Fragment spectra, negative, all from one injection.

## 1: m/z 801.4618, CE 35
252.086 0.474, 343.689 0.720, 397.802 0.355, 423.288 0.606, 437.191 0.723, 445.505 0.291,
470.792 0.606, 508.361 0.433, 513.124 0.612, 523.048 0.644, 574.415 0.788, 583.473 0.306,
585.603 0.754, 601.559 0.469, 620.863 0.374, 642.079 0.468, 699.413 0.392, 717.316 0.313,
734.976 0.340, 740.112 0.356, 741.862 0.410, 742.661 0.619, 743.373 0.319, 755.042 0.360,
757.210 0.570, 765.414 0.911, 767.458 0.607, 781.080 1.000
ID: Best ion formula, uncertain: C41H69O15-. A better scan would help confirm this. Some main peaks are unassigned, so the spectrum may be mixed. Retention time: 93.1 min.

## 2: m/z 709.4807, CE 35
279.213 1.000 "C21H27-", 280.307 0.520, 447.358 0.133, 448.315 0.054, 691.585 0.075
ID: [M-H]- of C40H71O8P; probably CCCCCC=CCC=CCCCCCCCC(=O)OCC(COP(=O)(O)OC)OC(=O)CCCCCCCC=CCC=CCCCCC or a near isomer. Likely class: Glycerophospholipids. A better scan would help confirm this. Confidence 0.80. Retention time: 92.8 min.

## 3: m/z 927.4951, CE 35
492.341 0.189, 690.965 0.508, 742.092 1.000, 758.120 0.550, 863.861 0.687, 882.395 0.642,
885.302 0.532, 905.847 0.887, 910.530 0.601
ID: Best ion formula, uncertain: C47H75O18-. A better scan would help confirm this. Some main peaks are unassigned, so the spectrum may be mixed. Retention time: 92.7 min.

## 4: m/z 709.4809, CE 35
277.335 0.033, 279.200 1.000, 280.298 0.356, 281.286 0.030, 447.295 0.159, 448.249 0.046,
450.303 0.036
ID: Best ion formula, uncertain: C40H70O8P-. A better scan would help confirm this. Some main peaks are unassigned, so the spectrum may be mixed. Retention time: 93.4 min.

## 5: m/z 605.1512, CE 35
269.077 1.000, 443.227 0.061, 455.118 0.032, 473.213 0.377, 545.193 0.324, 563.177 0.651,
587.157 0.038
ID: Best ion formula, uncertain: C28H29O15-. Some main peaks are unassigned, so the spectrum may be mixed. Retention time: 92.7 min.

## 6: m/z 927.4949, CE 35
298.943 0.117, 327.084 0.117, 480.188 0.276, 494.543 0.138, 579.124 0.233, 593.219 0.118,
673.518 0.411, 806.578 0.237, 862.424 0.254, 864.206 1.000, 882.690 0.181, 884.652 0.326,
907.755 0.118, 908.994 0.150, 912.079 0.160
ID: Best ion formula, uncertain: C47H75O18-. A better scan would help confirm this. Some main peaks are unassigned, so the spectrum may be mixed. Retention time: 92.6 min.

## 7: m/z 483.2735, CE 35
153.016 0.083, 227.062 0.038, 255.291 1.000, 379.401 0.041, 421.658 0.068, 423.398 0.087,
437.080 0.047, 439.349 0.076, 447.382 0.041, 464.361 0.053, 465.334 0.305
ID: Best ion formula, uncertain: C22H44O9P-. A better scan would help confirm this. Some main peaks are unassigned, so the spectrum may be mixed. Retention time: 93.3 min.

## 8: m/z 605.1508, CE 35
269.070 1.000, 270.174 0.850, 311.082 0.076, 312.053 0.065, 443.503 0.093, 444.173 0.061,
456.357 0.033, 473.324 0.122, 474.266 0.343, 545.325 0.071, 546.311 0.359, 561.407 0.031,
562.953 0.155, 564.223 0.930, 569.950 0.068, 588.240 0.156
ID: Best ion formula, uncertain: C28H29O15-. A better scan would help confirm this. Some main peaks are unassigned, so the spectrum may be mixed. Retention time: 93.3 min.

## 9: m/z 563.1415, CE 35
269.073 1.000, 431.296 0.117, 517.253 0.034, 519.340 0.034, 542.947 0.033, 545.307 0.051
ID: Ion formula C26H27O14-; adduct and structure open. A better scan would help confirm this. Some main peaks are unassigned, so the spectrum may be mixed. Retention time: 93.0 min.

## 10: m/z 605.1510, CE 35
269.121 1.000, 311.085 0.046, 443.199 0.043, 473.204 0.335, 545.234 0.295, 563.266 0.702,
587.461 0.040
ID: Best ion formula, uncertain: C28H29O15-. A better scan would help confirm this. Some main peaks are unassigned, so the spectrum may be mixed. Retention time: 93.4 min.

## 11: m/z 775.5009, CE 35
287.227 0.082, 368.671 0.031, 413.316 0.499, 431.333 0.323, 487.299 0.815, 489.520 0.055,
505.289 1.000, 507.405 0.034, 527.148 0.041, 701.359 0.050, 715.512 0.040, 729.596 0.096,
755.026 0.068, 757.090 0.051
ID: Best ion formula, uncertain: C44H71O11-. A better scan would help confirm this. Some main peaks are unassigned, so the spectrum may be mixed. Retention time: 92.7 min.

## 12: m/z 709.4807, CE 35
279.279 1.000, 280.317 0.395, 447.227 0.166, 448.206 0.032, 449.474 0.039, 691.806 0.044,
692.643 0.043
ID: Best ion formula, uncertain: C40H70O8P-. A better scan would help confirm this. Some main peaks are unassigned, so the spectrum may be mixed. Retention time: 92.9 min.

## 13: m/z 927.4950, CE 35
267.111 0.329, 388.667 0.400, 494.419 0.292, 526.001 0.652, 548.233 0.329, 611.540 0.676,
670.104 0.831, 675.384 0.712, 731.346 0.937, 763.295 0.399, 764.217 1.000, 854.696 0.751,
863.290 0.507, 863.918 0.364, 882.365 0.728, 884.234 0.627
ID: Best ion formula, uncertain: C47H75O18-. Some main peaks are unassigned, so the spectrum may be mixed. Retention time: 92.6 min.

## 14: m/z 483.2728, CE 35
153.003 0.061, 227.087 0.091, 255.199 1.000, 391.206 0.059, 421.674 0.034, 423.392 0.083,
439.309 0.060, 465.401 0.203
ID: Best ion formula, uncertain: C22H44O9P-. A better scan would help confirm this. Retention time: 93.1 min.

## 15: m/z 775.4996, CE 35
287.253 0.105, 413.343 0.487 "C28H45O2-", 431.332 0.386 "C31H43O-", 445.378 0.033, 487.378 0.777 "C31H51O4-", 489.199 0.067,
499.190 0.031, 505.319 1.000 "C29H45O7-", 685.087 0.037, 710.950 0.039, 715.116 0.039, 721.590 0.061,
729.524 0.077, 755.066 0.162, 756.740 0.067, 757.798 0.056
ID: Best ion formula, uncertain: C44H71O11-. Confidence 0.85. Retention time: 92.6 min.

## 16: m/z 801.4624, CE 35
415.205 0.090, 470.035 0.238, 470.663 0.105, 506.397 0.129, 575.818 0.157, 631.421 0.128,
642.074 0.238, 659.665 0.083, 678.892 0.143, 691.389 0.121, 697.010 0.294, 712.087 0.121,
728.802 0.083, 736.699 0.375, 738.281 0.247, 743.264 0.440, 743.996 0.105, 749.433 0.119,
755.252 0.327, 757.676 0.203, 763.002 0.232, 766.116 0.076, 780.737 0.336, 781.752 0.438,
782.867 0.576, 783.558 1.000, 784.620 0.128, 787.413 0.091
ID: Best ion formula, uncertain: C41H69O15-. A better scan would help confirm this. Some main peaks are unassigned, so the spectrum may be mixed. Retention time: 93.2 min.

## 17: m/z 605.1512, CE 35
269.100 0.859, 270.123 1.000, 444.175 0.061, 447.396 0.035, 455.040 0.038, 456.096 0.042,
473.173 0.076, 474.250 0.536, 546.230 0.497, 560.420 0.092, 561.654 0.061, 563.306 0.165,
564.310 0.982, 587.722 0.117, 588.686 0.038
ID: Best ion formula, uncertain: C28H29O15-. A better scan would help confirm this. Some main peaks are unassigned, so the spectrum may be mixed. Retention time: 93.2 min.

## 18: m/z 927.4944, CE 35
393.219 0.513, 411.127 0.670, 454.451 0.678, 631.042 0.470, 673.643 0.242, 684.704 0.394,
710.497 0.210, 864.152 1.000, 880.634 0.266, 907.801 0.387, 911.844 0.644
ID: Best ion formula, uncertain: C47H75O18-. A better scan would help confirm this. Some main peaks are unassigned, so the spectrum may be mixed. Retention time: 93.2 min.

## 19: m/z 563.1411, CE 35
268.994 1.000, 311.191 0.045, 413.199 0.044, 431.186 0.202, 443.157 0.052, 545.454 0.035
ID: Ion formula C26H27O14-; adduct and structure open. A better scan would help confirm this. Confidence 0.97. Retention time: 93.0 min.
Chance of each structure for C26H28O14 [M-H]-: Apiin, O=c1cc(-c2ccc(O)cc2)oc2cc(OC3OC(CO)C(O)C(O)C3OC3OCC(O)(CO)C3O)cc(O)c12: 0.12; O=c1cc(-c2ccc(O)cc2)oc2cc(OC3OC(CO)C(OC4OCC(O)(CO)C4O)C(O)C3O)cc(O)c12: 0.03; something else: 0.85

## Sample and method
Listed for the study as a whole: Petroselinum crispum, blank sample
Instrument: LTQ-FT (Thermo Fisher Scientific)
Sample: cultivar: Paramount; tissue: shoot; organism: Petroselinum crispum
Title: LC-MS analysis of parsley
Accession: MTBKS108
